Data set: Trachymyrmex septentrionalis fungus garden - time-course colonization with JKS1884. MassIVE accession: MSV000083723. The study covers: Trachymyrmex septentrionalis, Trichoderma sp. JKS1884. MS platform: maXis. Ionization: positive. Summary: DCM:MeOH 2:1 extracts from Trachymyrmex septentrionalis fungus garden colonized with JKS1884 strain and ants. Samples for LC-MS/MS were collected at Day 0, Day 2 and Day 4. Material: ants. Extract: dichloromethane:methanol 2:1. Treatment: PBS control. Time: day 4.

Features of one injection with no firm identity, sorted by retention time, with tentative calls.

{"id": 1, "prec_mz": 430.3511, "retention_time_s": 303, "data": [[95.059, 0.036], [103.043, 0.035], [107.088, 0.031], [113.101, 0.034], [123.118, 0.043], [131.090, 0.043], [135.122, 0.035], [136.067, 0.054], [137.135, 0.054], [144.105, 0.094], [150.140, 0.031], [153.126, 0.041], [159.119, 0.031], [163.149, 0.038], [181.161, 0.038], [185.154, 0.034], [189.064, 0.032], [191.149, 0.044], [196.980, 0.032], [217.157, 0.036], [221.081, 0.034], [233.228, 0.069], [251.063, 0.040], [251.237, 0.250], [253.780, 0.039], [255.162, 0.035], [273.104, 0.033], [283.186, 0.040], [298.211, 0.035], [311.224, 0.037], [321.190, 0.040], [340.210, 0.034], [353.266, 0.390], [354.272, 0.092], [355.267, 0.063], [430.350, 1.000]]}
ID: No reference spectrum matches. Formula: undetermined. Fragments with one fitting formula: 163.149 C12H19+, 123.118 C9H15+.

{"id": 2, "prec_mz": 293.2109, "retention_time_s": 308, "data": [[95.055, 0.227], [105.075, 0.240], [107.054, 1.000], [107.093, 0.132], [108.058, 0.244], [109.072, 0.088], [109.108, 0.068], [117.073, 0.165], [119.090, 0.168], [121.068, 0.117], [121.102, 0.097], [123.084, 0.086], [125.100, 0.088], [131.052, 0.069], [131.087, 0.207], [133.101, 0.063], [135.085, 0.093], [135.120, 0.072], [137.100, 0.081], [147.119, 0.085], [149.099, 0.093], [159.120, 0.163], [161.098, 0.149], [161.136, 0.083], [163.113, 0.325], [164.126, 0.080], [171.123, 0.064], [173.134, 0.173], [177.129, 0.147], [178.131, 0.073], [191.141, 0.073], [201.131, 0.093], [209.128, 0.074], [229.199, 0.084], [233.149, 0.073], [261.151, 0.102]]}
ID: Ion formula probably C18H29O3+. Some main peaks are unassigned, so the spectrum may be mixed.

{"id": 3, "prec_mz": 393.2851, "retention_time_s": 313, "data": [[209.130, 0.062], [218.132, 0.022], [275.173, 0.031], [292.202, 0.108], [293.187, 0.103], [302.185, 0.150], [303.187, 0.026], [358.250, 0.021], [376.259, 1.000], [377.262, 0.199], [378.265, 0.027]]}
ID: Ion formula C21H37N4O3+; adduct and structure open. This ion alone may not settle the call.

{"id": 4, "prec_mz": 393.2847, "retention_time_s": 314, "data": [[149.026, 0.031], [209.130, 0.056, "C11H17N2O2+"], [275.175, 0.029], [292.202, 0.081, "C16H26N3O2+"], [293.181, 0.109], [294.192, 0.022], [302.185, 0.245], [303.187, 0.045], [376.259, 1.000, "C21H34N3O3+ loss of NH3"], [377.265, 0.155], [378.262, 0.024]]}
ID: [M+NH4]+ of C21H33N3O3; best candidate, uncertain: CC(C)(C)C(=O)Nc1cc(NC(=O)C(C)(C)C)cc(NC(=O)C(C)(C)C)c1. Class: Benzene and substituted derivatives. Confidence 0.65.
Structure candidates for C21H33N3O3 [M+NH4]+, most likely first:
CC(C)(C)C(=O)Nc1cc(NC(=O)C(C)(C)C)cc(NC(=O)C(C)(C)C)c1 (0.65)
N-[3,5-bis(2-methylbutanoylamino)phenyl]-2-methylbutanamide, CCC(C)C(=O)Nc1cc(NC(=O)C(C)CC)cc(NC(=O)C(C)CC)c1 (0.05)
none of these (0.30)

{"id": 5, "prec_mz": 711.4289, "retention_time_s": 318, "data": [[135.080, 0.021], [193.083, 0.024], [205.122, 0.055], [207.100, 1.000, "C10H16NaO3+"], [208.104, 0.105], [220.108, 0.027], [221.115, 0.249, "C11H18NaO3+"], [222.119, 0.037], [261.114, 0.023], [279.122, 0.081, "C13H20NaO5+"], [333.203, 0.261], [334.208, 0.045], [349.197, 0.025], [367.208, 0.793, "C27H27O+"], [368.212, 0.164], [369.214, 0.021], [398.240, 0.028]]}
ID: Ion formula probably C36H64NaO12+. Confidence 0.63.

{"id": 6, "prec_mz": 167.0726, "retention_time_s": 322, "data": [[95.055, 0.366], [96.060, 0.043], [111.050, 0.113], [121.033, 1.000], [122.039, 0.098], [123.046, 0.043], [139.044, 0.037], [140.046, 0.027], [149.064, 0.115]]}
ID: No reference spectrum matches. Formula: undetermined. Losses from the precursor: H2O to 149.064, C2H6O to 121.033.

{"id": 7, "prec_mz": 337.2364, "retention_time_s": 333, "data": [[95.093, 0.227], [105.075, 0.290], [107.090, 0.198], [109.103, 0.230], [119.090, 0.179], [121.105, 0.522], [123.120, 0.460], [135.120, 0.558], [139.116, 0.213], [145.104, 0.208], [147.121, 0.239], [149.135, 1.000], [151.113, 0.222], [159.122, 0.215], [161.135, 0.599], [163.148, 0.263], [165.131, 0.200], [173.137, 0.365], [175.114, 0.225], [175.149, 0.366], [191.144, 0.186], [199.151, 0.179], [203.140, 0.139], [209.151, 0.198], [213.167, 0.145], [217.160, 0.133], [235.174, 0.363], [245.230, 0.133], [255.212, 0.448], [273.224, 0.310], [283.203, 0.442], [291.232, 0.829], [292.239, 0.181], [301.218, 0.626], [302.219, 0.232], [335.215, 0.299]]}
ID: Ion formula C20H33O4+; adduct and structure open. A better scan would help confirm this. Some main peaks are unassigned, so the spectrum may be mixed.

{"id": 8, "prec_mz": 542.3205, "retention_time_s": 344, "data": [[95.088, 0.024], [109.106, 0.023], [119.085, 0.022], [121.105, 0.024], [146.985, 1.000, "C4H4O4P+"], [147.987, 0.021], [161.139, 0.043], [164.997, 0.064], [184.074, 0.117], [189.166, 0.026], [240.097, 0.026], [263.238, 0.031], [337.212, 0.043], [337.274, 0.699], [338.276, 0.171], [359.259, 0.055], [360.260, 0.023], [367.260, 0.022], [483.247, 0.339], [484.254, 0.112], [542.321, 0.112, "C26H50NNaO7P+ precursor"]]}
ID: Likely formula C26H50NO7P ([M+Na]+, ion C26H50NNaO7P+). Confidence 0.98.

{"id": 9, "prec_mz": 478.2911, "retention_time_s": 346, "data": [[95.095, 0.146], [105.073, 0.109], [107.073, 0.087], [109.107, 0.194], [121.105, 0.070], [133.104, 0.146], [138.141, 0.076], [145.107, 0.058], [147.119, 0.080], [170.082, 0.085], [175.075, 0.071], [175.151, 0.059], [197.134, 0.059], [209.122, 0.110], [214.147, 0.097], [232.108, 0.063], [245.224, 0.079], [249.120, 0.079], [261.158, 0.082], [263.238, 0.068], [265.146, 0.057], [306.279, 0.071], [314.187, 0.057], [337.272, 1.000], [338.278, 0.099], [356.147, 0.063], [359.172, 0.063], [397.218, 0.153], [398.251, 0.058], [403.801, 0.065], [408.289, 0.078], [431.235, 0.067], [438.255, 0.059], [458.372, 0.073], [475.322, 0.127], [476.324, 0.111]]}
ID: Ion formula C23H45NO7P+; adduct and structure open.

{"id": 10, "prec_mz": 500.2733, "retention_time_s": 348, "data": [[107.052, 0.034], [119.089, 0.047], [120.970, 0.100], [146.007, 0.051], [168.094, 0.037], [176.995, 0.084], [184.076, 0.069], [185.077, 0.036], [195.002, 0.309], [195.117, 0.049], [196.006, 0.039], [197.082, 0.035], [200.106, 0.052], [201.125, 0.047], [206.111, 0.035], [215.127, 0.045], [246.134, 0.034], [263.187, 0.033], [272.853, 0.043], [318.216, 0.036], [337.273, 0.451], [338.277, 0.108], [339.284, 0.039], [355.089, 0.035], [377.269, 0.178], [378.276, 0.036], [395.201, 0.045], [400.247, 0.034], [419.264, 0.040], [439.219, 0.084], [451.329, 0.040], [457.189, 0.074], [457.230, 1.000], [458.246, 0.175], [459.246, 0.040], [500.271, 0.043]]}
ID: Ion formula probably C23H44NNaO7P+.

{"id": 11, "prec_mz": 542.3209, "retention_time_s": 350, "data": [[104.112, 0.291], [105.111, 0.024], [146.985, 0.222, "C4H4O4P+"], [184.075, 0.023], [256.131, 0.030], [337.271, 0.184, "C19H38NaO3+"], [439.217, 0.035], [473.198, 0.021], [483.248, 1.000, "C23H41NaO7P+ loss of C3H9N"], [484.252, 0.233], [485.258, 0.036], [542.327, 0.064, "C26H50NNaO7P+ precursor"]]}
ID: Ion formula probably C26H50NNaO7P+. Class: Glycerophospholipids. Confidence 0.70.

{"id": 12, "prec_mz": 542.3213, "retention_time_s": 351, "data": [[104.110, 0.172], [105.116, 0.043], [107.092, 0.047], [146.985, 0.221, "C4H4O4P+"], [147.123, 0.024], [176.994, 0.028], [177.126, 0.022], [184.072, 0.025], [208.169, 0.020], [256.127, 0.034], [285.113, 0.021], [337.272, 0.156, "C19H38NaO3+"], [338.282, 0.034], [355.194, 0.050], [359.255, 0.034], [360.264, 0.022], [439.221, 0.034], [473.203, 0.031], [483.248, 1.000, "C23H41NaO7P+ loss of C3H9N"], [484.250, 0.292], [485.260, 0.046], [486.261, 0.022], [542.319, 0.039, "C26H50NNaO7P+ precursor"]]}
ID: Likely formula C26H50NO7P ([M+Na]+, ion C26H50NNaO7P+). Confidence 0.96.

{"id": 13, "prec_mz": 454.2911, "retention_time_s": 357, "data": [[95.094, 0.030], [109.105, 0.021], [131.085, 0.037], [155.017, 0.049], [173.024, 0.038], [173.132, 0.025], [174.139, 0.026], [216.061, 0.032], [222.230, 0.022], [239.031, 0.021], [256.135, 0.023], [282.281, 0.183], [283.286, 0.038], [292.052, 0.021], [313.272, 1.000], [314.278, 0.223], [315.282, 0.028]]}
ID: Ion formula C21H45NO7P+; adduct and structure open. A better scan would help confirm this.

{"id": 14, "prec_mz": 1024.6791, "retention_time_s": 361, "data": [[184.077, 0.113, "C12H10NO+"], [198.151, 0.097, "C11H20NO2+"], [255.169, 0.132, "C9H19N8O+"], [299.170, 0.133], [326.242, 0.089], [340.263, 0.082], [354.237, 0.423], [355.244, 0.182], [368.250, 0.110], [439.228, 0.079], [439.291, 1.000], [440.289, 0.278], [441.279, 0.114], [453.303, 0.218], [459.257, 0.094], [496.317, 0.235], [497.333, 0.082], [502.278, 0.113], [518.322, 0.231], [524.277, 0.079], [540.320, 0.133], [546.281, 0.140], [553.328, 0.315], [554.325, 0.200], [555.337, 0.098], [567.351, 0.149], [586.385, 0.122], [652.401, 0.568], [653.398, 0.232], [666.417, 0.119], [737.452, 0.348], [738.463, 0.191], [751.461, 0.112], [794.467, 0.187, "C38H64N7O11+"], [795.480, 0.121], [907.556, 0.200, "C44H75N8O12+"]]}
ID: [M+H]+ of C49H89N11O12; a weak lead is Hypocrin NPDG D, CCCCCCCC(=O)NC(C)(C)C(=O)NCC(=O)NC(C(=O)NC(C)(C)C(=O)NCC(=O)NCC(=O)NC(C(=O)NC(C)(C)C(=O)NCC(=O)NC(C(=O)NC(CO)CC(C)C)C(C)C)C(C)C)C(C)C or something close to it. A better scan would help confirm this. Confidence 0.70.
Structure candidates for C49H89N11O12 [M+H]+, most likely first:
Hypocrin NPDG D, CCCCCCCC(=O)NC(C)(C)C(=O)NCC(=O)NC(C(=O)NC(C)(C)C(=O)NCC(=O)NCC(=O)NC(C(=O)NC(C)(C)C(=O)NCC(=O)NC(C(=O)NC(CO)CC(C)C)C(C)C)C(C)C)C(C)C (0.70)
none of these (0.30)

{"id": 15, "prec_mz": 776.5276, "retention_time_s": 362, "data": [[164.010, 0.043], [167.102, 0.012], [184.072, 0.037, "C7H10N3O3+"], [319.222, 0.016], [339.288, 0.555], [340.291, 0.107], [341.297, 0.044], [459.248, 0.027], [479.231, 0.019], [480.301, 0.033], [480.337, 0.011], [481.307, 0.012], [502.259, 0.020], [502.293, 0.044, "C25H41N3NaO6+"], [631.401, 0.020], [758.513, 0.013], [776.527, 1.000, "C38H71N7NaO8+ precursor"]]}
ID: Ion formula probably C38H71N7NaO8+. This ion alone may not settle the call. Confidence 0.72.

{"id": 16, "prec_mz": 1024.6791, "retention_time_s": 363, "data": [[212.165, 0.044, "C12H22NO2+"], [242.151, 0.046, "C11H20N3O3+"], [269.187, 0.136, "C14H25N2O3+"], [299.171, 0.082], [340.259, 0.120], [341.261, 0.027], [356.191, 0.039], [368.254, 0.545], [369.257, 0.130], [384.224, 0.038], [398.239, 0.028], [427.266, 0.045], [453.306, 1.000], [454.310, 0.274], [455.261, 0.116], [455.310, 0.039], [456.263, 0.028], [510.328, 0.172], [511.332, 0.050], [540.313, 0.088], [567.350, 0.505], [568.353, 0.161], [569.353, 0.030], [572.376, 0.064], [638.426, 0.032], [666.418, 0.563], [667.421, 0.214], [668.422, 0.048], [751.472, 0.657], [752.475, 0.278], [753.479, 0.065], [808.494, 0.241], [809.496, 0.108], [907.563, 0.226, "C43H75N10O11+"], [908.567, 0.119, "C42H74N11O11+"], [909.571, 0.027]]}
ID: [M+H]+ of C49H89N11O12; probably Hypocrin NPDG D, CCCCCCCC(=O)NC(C)(C)C(=O)NCC(=O)NC(C(=O)NC(C)(C)C(=O)NCC(=O)NCC(=O)NC(C(=O)NC(C)(C)C(=O)NCC(=O)NC(C(=O)NC(CO)CC(C)C)C(C)C)C(C)C)C(C)C or a near isomer. Confidence 0.75.
Structure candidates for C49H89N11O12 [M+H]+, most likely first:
Hypocrin NPDG D, CCCCCCCC(=O)NC(C)(C)C(=O)NCC(=O)NC(C(=O)NC(C)(C)C(=O)NCC(=O)NCC(=O)NC(C(=O)NC(C)(C)C(=O)NCC(=O)NC(C(=O)NC(CO)CC(C)C)C(C)C)C(C)C)C(C)C (0.75)
none of these (0.25)
